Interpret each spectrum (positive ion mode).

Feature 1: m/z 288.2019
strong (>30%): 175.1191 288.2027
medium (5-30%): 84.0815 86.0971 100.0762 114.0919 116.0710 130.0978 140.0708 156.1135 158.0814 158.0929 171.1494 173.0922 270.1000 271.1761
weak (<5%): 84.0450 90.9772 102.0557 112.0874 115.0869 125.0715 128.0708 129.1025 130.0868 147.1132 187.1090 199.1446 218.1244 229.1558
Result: Likely isoleucylarginine, CCC(C)C(N)C(=O)NC(CCCN=C(N)N)C(=O)O or a close isomer (C12H25N5O3, [M+H]+). Class: Carboxylic acids and derivatives. Retention time: 38 s.
Peaks:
- 288.2027 precursor
- 271.1761 C12H23N4O3+ (NH3 lost)
- 229.1558 C11H21N2O3+ (CH5N3 lost)
- 218.1244 C7H16N5O3+ (C5H10 lost)
- 199.1446 C10H19N2O2+ (C2H7N3O lost)
- 187.1090 C8H15N2O3+
- 175.1191 C6H15N4O2+
- 173.0922 C7H13N2O3+
- 171.1494 C9H19N2O+
- 158.0929 C6H12N3O2+
- 158.0814 C7H12NO3+
- 156.1135 C7H14N3O+
- 147.1132 C6H15N2O2+
- 140.0708 C7H10NO2+
- 130.0978 C5H12N3O+
- 130.0868 C6H12NO2+
- 129.1025 C6H13N2O+
- 128.0708 C6H10NO2+
- 125.0715 C6H9N2O+
- 116.0710 C5H10NO2+
- 115.0869 C5H11N2O+
- 114.0919 C6H12NO+
- 112.0874 C5H10N3+
- 102.0557 C4H8NO2+
- 100.0762 C5H10NO+
- 86.0971 C5H12N+
- 84.0815 C5H10N+
- 84.0450 C4H6NO+
Ranked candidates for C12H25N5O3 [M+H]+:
- LR dipeptide, CC(C)CC(N)C(=O)NC(CCCN=C(N)N)C(=O)O 0.24
- isoleucylarginine, CCC(C)C(N)C(=O)NC(CCCN=C(N)N)C(=O)O 0.13
- something else 0.63

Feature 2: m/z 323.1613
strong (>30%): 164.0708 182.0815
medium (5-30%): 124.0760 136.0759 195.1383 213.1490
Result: Tentative composition C16H23N2O5+. Retention time: 252 s.
Peaks:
- 213.1490 C12H21O3+
- 195.1383 C12H19O2+
- 182.0815 C9H12NO3+
- 164.0708 C9H10NO2+
- 136.0759 C8H10NO+
- 124.0760 C7H10NO+

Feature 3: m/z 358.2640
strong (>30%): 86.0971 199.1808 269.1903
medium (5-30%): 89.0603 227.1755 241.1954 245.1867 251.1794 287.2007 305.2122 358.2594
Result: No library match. No confident formula. Small ions: 89.0603 C4H9O2+, 86.0971 C5H12N+. Often a marker: 86.0971 (leucine or isoleucine immonium); isomers are possible. Retention time: 275 s.

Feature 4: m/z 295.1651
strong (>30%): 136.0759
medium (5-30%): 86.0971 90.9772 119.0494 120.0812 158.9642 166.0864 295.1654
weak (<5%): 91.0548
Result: Likely Ile-Tyr, CCC(C)C(N)C(=O)NC(Cc1ccc(O)cc1)C(=O)O or a close isomer (C15H22N2O4, [M+H]+). Class: Carboxylic acids and derivatives. Retention time: 176 s.
Peaks:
- 295.1654 precursor
- 166.0864 C9H12NO2+
- 136.0759 C8H10NO+
- 120.0812 C8H10N+
- 119.0494 C8H7O+
- 91.0548 C7H7+
- 86.0971 C5H12N+
Ranked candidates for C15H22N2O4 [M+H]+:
- H-Leu-Tyr-OH, CC(C)CC(N)C(=O)NC(Cc1ccc(O)cc1)C(=O)O 0.30
- Ile-Tyr, CCC(C)C(N)C(=O)NC(Cc1ccc(O)cc1)C(=O)O 0.06
- H-Tyr-Leu-OH, CC(C)CC(NC(=O)C(N)Cc1ccc(O)cc1)C(=O)O 0.06
- something else 0.58

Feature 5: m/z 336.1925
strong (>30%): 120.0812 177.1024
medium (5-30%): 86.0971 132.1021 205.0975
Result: C17H26N3O4+; most likely C17H25N3O4 as [M+H]+. No structure assigned. Retention time: 266 s.
Peaks:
- 205.0975 C11H13N2O2+
- 177.1024 C10H13N2O+
- 132.1021 C6H14NO2+
- 120.0812 C8H10N+
- 86.0971 C5H12N+
Ranked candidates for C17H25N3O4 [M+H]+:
- Gly-Phe-Leu, CC(C)CC(NC(=O)C(Cc1ccccc1)NC(=O)CN)C(=O)O 0.20
- Gly-Phe-Ile, CCC(C)C(NC(=O)C(Cc1ccccc1)NC(=O)CN)C(=O)O 0.06
- Phe-Gly-Leu, CC(C)CC(NC(=O)CNC(=O)C(N)Cc1ccccc1)C(=O)O 0.03
- something else 0.71

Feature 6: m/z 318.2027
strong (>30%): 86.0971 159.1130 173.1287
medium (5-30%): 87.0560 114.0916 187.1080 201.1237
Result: Tentatively Ser-Val-Leu, CC(C)CC(NC(=O)C(NC(=O)C(N)CO)C(C)C)C(=O)O or a related isomer (C14H27N3O5, [M+H]+). Class: Carboxylic acids and derivatives. Retention time: 197 s.
Peaks:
- 201.1237 C9H17N2O3+
- 187.1080 C8H15N2O3+
- 173.1287 C8H17N2O2+
- 159.1130 C7H15N2O2+
- 114.0916 C6H12NO+
- 87.0560 C3H7N2O+
- 86.0971 C5H12N+
Ranked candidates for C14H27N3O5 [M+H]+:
- Ser-Val-Ile, CCC(C)C(NC(=O)C(NC(=O)C(N)CO)C(C)C)C(=O)O 0.20
- Ser-Val-Leu, CC(C)CC(NC(=O)C(NC(=O)C(N)CO)C(C)C)C(=O)O 0.15
- Ser-Leu-Val, CC(C)CC(NC(=O)C(N)CO)C(=O)NC(C(=O)O)C(C)C 0.07
- something else 0.58

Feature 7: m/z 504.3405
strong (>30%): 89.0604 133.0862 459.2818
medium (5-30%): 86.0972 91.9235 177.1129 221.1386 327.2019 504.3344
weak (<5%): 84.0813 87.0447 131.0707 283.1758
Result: Tentatively CCOCCOCCOCCOCCOCCOCCOCCOCCOCCOCCO (C22H46O11, [M+NH4]+). Class: Organooxygen compounds. Retention time: 237 s.
Peaks:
- 504.3344 precursor
- 459.2818 C20H43O11+ (C2H7N lost)
- 327.2019 C14H31O8+
- 283.1758 C12H27O7+
- 221.1386 C10H21O5+
- 177.1129 C8H17O4+
- 133.0862 C6H13O3+
- 131.0707 C6H11O3+
- 89.0604 C4H9O2+
- 87.0447 C4H7O2+
Ranked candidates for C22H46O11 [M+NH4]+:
- CCOCCOCCOCCOCCOCCOCCOCCOCCOCCOCCO 0.63
- OCCOCCOCCOCCOCCCCOCCOCCOCCOCCOCCO 0.03
- something else 0.34

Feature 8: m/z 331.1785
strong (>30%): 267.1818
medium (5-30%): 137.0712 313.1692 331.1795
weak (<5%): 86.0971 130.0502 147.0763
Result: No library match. Ranked ion formulas (unconfirmed): C14H27N4O3S+ (93% of fragment height). Precursor loses H2O to 313.1692. Small ions: 137.0712 C7H9N2O+. Retention time: 51 s.

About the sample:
Source: Mus musculus
MS platform: Q Exactive
Health: healthy
Extract: methanol-water (4:1)
Time: day 75
Material: feces
Method: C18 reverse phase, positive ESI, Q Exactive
Treatment: iron-deficient diet
Data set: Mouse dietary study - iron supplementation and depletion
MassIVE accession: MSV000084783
